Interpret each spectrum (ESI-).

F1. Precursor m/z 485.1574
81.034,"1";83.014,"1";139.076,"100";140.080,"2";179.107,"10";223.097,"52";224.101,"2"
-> Tentative formulas, best first: C22H30O10P- (score 0.73, explains 89%). Top candidate: [M-H]- of C22H31O10P. Assuming C22H30O10P-: main product ions: 223.097 C12H15O4-, 179.107 C11H15O2-, 139.076 C8H11O2-. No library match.

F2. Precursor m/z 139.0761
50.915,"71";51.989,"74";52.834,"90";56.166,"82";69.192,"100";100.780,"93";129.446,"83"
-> Ion formula C8H11O2-; adduct and structure open. May be an in-source fragment. Some main peaks are unassigned, so the spectrum may be mixed.

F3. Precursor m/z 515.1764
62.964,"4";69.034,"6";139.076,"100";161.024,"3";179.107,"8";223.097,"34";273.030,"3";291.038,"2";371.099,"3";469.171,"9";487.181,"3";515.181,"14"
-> Tentative composition C23H31O13-.
Peak assignments: 69.034 C4H5O-; 139.076 C8H11O2-; 179.107 C11H15O2-; 223.097 C12H15O4-; 469.171 C22H29O11- (loss of CH2O2); 515.181 C23H31O13- precursor

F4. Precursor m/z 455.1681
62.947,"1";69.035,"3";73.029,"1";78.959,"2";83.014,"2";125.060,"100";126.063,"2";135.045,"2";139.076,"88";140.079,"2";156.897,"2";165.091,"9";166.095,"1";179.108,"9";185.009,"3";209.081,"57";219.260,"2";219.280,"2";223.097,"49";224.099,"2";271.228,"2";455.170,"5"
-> Tentative formulas, best first: C18H32O11P- (score 0.50, explains 81%). Assuming C18H32O11P-: fragments: 223.097 C12H15O4-, 209.081 C11H13O4-, 179.108 C11H15O2-, 165.091 C10H13O2-, 139.076 C8H11O2-, 125.060 C7H9O2-. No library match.

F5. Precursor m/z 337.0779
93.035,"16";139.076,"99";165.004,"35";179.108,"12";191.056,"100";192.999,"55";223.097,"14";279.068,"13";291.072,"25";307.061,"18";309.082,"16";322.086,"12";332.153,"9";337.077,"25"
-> Losses from the precursor: CO to 309.082, CH2O2 to 291.072. Tentative formulas, best first: C13H21O6S2- (score 0.76, explains 73%); C12H17O11- (score 0.24, explains 65%). Assuming C13H21O6S2-: assigned ions: 309.082 C12H21O5S2-, 291.072 C12H19O4S2-, 223.097 C12H15O4-, 192.999 C6H9O3S2-, 179.108 C11H15O2-, 165.004 C5H9O2S2-, 139.076 C8H11O2-, 93.035 C6H5O-. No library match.

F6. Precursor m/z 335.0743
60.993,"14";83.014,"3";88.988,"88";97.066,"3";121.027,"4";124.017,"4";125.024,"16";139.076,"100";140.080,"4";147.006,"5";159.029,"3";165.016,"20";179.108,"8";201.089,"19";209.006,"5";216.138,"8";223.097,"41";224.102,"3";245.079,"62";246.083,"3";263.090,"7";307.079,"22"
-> Losses from the precursor: CO to 307.079. Tentative formulas, best first: C9H20O11P- (score 0.66, explains 72%). Top candidate: [M-H]- of C9H21O11P. Assuming C9H20O11P-: fragments: 307.079 C8H20O10P-, 263.090 C7H20O8P-, 245.079 C7H18O7P-, 209.006 C2H10O9P-, 201.089 C6H18O5P-, 147.006 CH8O6P-, 139.076 C8H11O2-, 125.024 C6H5O3-, 88.988 C2HO4-, 60.993 CHO3-. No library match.

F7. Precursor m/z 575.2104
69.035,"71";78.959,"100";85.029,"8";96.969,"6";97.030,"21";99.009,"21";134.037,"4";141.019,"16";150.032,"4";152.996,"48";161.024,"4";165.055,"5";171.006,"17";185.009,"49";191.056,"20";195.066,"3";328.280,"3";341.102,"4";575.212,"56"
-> Tentative formulas, best first: C22H40O15P- (score 0.77, explains 95%). Assuming C22H40O15P-: assigned ions: 191.056 C7H11O6-, 185.009 C7H5O6-, 171.006 C3H8O6P-, 165.055 C9H9O3-, 152.996 C3H6O5P-, 141.019 C6H5O4-, 99.009 C4H3O3-, 97.030 C5H5O2-, 96.969 H2O4P-, 85.029 C4H5O2-, 78.959 O3P-, 69.035 C4H5O-. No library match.

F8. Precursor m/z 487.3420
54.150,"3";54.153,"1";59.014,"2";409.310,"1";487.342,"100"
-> Ion formula C30H47O5-; adduct and structure open. This ion alone may not settle the call.

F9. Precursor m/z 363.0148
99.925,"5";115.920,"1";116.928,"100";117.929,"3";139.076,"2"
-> Reads as inorganic or metal-containing ion.

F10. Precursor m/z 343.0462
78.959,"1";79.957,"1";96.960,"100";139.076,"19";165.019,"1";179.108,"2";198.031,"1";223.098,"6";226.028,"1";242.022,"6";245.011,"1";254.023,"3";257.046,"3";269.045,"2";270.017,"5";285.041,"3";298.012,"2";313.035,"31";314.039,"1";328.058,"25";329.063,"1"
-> Losses from the precursor: CH2O to 313.035. Fragments with one fitting formula: 139.076 C8H11O2-. Formula: undetermined. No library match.

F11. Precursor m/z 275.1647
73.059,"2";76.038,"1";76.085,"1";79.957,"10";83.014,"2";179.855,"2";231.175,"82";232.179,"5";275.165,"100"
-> Likely formula C17H24O3 ([M-H]-, ion C17H23O3-).
Peak assignments: 231.175 C16H23O- (loss of CO2); 275.165 C17H23O3- precursor
Candidates for C17H24O3 [M-H]-, with the chance of each: 3,5-Di-tert-butyl-4-hydroxycinnamic acid, (E)-, CC(C)(C)c1cc(C=CC(=O)O)cc(C(C)(C)C)c1O (0.13); something else (0.87)

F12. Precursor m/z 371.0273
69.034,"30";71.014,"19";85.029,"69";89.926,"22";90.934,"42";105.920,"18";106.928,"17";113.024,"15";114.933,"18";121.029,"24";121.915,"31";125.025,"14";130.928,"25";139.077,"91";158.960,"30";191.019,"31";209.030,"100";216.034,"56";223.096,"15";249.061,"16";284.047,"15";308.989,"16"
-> Fragments with one fitting formula: 139.077 C8H11O2-, 121.029 C7H5O2-, 113.024 C5H5O3-, 85.029 C4H5O2-, 71.014 C3H3O2-, 69.034 C4H5O-. Formula: undetermined. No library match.

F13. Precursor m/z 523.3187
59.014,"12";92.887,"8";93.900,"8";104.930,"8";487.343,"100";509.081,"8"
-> Tentatively Asiatic Acid, CC1CCC2(C(=O)O)CCC3(C)C(=CCC4C5(C)CC(O)C(O)C(C)(CO)C5CCC43C)C2C1C (C30H48O5, [M+Cl]-).
Peak assignments: 59.014 C2H3O2-; 487.343 C30H47O5- (loss of HCl)
Candidates for C30H48O5 [M+Cl]-, with the chance of each: Asiatic Acid, CC1CCC2(C(=O)O)CCC3(C)C(=CCC4C5(C)CC(O)C(O)C(C)(CO)C5CCC43C)C2C1C (0.52); euscaphic acid, CC1CCC2(C(=O)O)CCC3(C)C(=CCC4C5(C)CC(O)C(O)C(C)(C)C5CCC43C)C2C1(C)O (0.04); something else (0.44)

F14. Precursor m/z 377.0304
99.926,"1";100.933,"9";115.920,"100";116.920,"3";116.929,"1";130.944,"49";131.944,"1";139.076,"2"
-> Reads as inorganic or metal-containing ion.

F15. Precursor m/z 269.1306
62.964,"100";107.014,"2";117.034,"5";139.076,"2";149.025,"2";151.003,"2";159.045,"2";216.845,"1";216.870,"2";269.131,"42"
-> Tentative composition C14H22O3P-.
